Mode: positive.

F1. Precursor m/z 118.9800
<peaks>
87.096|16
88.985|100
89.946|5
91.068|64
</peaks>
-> Reads as inorganic or metal-containing ion. A better scan would help confirm this. Retention time: 648 s.

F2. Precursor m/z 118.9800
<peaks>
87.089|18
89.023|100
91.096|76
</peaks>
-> Reads as inorganic or metal-containing ion. A better scan would help confirm this. Retention time: 649 s.

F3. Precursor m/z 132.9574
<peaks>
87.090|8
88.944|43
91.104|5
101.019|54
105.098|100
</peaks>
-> Reads as inorganic or metal-containing ion. A better scan would help confirm this. Retention time: 651 s.

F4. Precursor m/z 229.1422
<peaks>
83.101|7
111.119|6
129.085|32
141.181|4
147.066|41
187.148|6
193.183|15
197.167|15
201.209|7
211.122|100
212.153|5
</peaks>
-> Tentative composition C12H21O4+. A better scan would help confirm this. Some main peaks are unassigned, so the spectrum may be mixed. Retention time: 651 s.

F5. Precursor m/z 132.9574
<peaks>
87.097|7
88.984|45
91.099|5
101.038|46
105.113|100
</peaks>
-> Reads as inorganic or metal-containing ion. A better scan would help confirm this. Retention time: 651 s.

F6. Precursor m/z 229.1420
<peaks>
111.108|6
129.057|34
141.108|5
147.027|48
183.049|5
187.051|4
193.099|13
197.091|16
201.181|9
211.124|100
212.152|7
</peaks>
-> Tentative composition C12H21O4+. A better scan would help confirm this. Some main peaks are unassigned, so the spectrum may be mixed. Retention time: 652 s.

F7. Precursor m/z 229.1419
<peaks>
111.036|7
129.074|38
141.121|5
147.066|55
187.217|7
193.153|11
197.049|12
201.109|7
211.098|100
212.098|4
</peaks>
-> Tentative composition C12H21O4+. A better scan would help confirm this. Some main peaks are unassigned, so the spectrum may be mixed. Retention time: 653 s.

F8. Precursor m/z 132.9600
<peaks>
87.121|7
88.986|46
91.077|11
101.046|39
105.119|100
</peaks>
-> Reads as inorganic or metal-containing ion. A better scan would help confirm this. Retention time: 654 s.

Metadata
Organism: Homo sapiens
Mass spectrometer: LTQ Orbitrap Velos (Thermo Scientific)
Study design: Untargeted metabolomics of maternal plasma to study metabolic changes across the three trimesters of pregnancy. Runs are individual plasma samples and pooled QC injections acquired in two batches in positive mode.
Material: maternal plasma
Study: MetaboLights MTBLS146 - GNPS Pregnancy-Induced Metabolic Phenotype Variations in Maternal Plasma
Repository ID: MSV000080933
